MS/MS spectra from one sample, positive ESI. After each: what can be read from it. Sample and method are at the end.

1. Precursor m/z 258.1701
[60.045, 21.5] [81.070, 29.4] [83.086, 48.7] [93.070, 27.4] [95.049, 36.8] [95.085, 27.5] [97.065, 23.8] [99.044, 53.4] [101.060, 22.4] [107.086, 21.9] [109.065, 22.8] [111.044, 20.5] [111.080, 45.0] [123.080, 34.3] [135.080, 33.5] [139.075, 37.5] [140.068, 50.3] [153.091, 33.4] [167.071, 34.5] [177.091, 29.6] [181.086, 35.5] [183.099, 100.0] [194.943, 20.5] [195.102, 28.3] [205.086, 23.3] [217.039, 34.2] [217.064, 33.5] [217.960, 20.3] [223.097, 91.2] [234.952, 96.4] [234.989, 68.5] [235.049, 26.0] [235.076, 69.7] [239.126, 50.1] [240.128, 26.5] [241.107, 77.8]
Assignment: Tentative composition C13H24NO4+. tR 1.9 min.

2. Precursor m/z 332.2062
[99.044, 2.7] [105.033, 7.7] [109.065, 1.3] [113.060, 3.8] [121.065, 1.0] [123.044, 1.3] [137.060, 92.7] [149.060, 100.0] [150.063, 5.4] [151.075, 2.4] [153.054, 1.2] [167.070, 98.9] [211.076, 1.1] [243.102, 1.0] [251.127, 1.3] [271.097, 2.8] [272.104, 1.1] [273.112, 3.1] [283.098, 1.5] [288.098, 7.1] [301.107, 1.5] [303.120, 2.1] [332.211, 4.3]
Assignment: C16H30NO6+; most likely C16H26O6 as [M+NH4]+. No structure assigned. A better scan would help confirm this. tR 1.8 min.
Annotated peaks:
  105.033 = C7H5O+
  137.060 = C8H9O2+ (C8H21NO4 lost)
  149.060 = C9H9O2+ (C7H21NO4 lost)
  167.070 = C9H11O3+ (C7H19NO3 lost)

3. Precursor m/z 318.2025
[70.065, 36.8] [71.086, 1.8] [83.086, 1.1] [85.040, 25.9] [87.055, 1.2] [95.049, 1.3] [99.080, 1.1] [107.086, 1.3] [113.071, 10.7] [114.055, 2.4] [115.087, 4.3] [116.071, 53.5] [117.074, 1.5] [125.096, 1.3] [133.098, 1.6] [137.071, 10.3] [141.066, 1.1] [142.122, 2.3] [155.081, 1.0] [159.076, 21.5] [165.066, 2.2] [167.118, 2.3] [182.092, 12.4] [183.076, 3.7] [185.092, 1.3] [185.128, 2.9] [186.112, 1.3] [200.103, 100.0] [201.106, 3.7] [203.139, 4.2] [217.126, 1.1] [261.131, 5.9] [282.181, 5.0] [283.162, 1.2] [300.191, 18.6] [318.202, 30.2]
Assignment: Tentative composition C14H28N3O5+. tR 1.8 min.
Annotated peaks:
  70.065 = C4H8N+
  85.040 = C3H5N2O+
  113.071 = C5H9N2O+
  115.087 = C5H11N2O+
  116.071 = C5H10NO2+
  137.071 = C7H9N2O+ (C7H19NO4 lost)
  159.076 = C6H11N2O3+ (C8H17NO2 lost)
  200.103 = C8H14N3O3+ (C6H14O2 lost)
  203.139 = C9H19N2O3+ (C5H9NO2 lost)
  282.181 = C14H24N3O3+ (2 H2O lost)
  300.191 = C14H26N3O4+ (H2O lost)
  318.202 = precursor

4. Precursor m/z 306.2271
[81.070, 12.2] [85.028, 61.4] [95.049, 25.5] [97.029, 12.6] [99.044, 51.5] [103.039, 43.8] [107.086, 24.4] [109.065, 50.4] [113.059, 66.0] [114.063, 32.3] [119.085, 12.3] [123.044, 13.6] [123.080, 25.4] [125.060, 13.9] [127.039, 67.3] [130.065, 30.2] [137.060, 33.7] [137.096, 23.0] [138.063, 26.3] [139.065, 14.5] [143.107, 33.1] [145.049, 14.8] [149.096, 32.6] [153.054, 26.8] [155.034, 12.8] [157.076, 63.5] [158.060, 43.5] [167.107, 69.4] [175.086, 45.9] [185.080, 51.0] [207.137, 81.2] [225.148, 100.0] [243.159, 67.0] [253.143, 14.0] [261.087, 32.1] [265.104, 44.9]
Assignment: Tentative composition C15H32NO5+. A better scan would help confirm this. tR 1.9 min.
Annotated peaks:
  81.070 = C6H9+
  85.028 = C4H5O2+
  95.049 = C6H7O+
  97.029 = C5H5O2+
  99.044 = C5H7O2+
  103.039 = C4H7O3+
  107.086 = C8H11+ (C7H21NO5 lost)
  109.065 = C7H9O+ (C8H23NO4 lost)
  113.059 = C6H9O2+ (C9H23NO3 lost)
  119.085 = C9H11+ (C6H21NO5 lost)
  123.044 = C7H7O2+ (C8H25NO3 lost)
  125.060 = C7H9O2+ (C8H23NO3 lost)
  127.039 = C6H7O3+ (C9H25NO2 lost)
  137.060 = C8H9O2+ (C7H23NO3 lost)
  137.096 = C9H13O+ (C6H19NO4 lost)
  143.107 = C8H15O2+ (C7H17NO3 lost)
  145.049 = C6H9O4+ (C9H23NO lost)
  149.096 = C10H13O+ (C5H19NO4 lost)
  153.054 = C8H9O3+ (C7H23NO2 lost)
  167.107 = C10H15O2+ (C5H17NO3 lost)
  207.137 = C13H19O2+ (C2H13NO3 lost)
  225.148 = C13H21O3+ (C2H11NO2 lost)
  243.159 = C13H23O4+ (C2H9NO lost)

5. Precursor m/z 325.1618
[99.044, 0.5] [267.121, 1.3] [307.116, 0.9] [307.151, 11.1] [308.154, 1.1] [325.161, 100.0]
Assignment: C15H26NaO6+; most likely C15H26O6 as [M+Na]+. No structure assigned. tR 1.8 min.
Chance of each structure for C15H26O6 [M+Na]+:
  CC(=O)CC1OCC(CC2OC2C(C)C(C)O)C(O)C1O, p=0.28
  not listed, p=0.72
Annotated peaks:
  99.044 = C5H7O2+
  267.121 = C12H20NaO5+ (C3H6O lost)
  307.151 = C15H24NaO5+ (H2O lost)
  325.161 = precursor

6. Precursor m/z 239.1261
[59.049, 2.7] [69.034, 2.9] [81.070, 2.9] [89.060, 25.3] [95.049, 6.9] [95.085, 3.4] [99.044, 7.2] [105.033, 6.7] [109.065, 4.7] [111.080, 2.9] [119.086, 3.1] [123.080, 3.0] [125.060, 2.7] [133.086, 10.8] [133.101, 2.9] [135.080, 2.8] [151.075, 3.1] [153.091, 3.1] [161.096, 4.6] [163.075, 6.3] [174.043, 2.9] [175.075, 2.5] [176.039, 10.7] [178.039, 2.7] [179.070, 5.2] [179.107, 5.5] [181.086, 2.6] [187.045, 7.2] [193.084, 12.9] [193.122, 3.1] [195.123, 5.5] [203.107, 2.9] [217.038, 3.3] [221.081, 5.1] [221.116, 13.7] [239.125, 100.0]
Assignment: Neutral losses: H2O to 221.116, C2H6O to 193.084. Fragments with one fitting formula: 153.091 C9H13O2+, 135.080 C9H11O+, 133.101 C10H13+, 133.086 C6H13O3+, 125.060 C7H9O2+, 119.086 C9H11+, 111.080 C7H11O+, 109.065 C7H9O+, 99.044 C5H7O2+, 95.085 C7H11+, 95.049 C6H7O+, 89.060 C4H9O2+, 81.070 C6H9+, 69.034 C4H5O+, 59.049 C3H7O+. tR 1.9 min.

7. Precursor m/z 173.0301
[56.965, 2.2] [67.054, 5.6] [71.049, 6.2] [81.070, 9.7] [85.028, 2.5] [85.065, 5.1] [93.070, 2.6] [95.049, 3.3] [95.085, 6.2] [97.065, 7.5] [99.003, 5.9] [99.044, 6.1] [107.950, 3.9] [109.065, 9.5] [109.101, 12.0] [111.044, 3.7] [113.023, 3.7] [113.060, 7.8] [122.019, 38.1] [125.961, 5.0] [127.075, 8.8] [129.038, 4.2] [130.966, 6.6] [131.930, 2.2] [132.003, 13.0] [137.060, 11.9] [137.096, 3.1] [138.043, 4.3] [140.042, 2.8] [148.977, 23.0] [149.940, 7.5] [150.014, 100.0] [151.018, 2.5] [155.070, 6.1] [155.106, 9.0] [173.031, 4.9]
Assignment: Fragments with one fitting formula: 99.044 C5H7O2+. tR 1.8 min.

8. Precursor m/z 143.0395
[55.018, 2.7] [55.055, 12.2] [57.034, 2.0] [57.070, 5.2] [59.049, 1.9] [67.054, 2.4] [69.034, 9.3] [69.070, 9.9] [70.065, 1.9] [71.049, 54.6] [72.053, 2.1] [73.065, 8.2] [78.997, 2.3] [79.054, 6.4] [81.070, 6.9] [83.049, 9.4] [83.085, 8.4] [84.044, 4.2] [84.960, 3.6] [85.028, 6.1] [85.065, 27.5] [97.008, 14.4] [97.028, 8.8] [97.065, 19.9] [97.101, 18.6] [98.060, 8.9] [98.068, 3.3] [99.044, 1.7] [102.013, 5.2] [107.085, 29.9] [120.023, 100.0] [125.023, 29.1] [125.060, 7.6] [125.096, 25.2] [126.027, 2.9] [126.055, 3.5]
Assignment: Fragments with one fitting formula: 98.060 C5H8NO+, 97.065 C6H9O+, 83.049 C5H7O+, 81.070 C6H9+, 79.054 C6H7+, 71.049 C4H7O+, 69.070 C5H9+, 69.034 C4H5O+. tR 1.8 min.

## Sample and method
Source given for the study: built environment
Mass spectrometer: Q Exactive
Sample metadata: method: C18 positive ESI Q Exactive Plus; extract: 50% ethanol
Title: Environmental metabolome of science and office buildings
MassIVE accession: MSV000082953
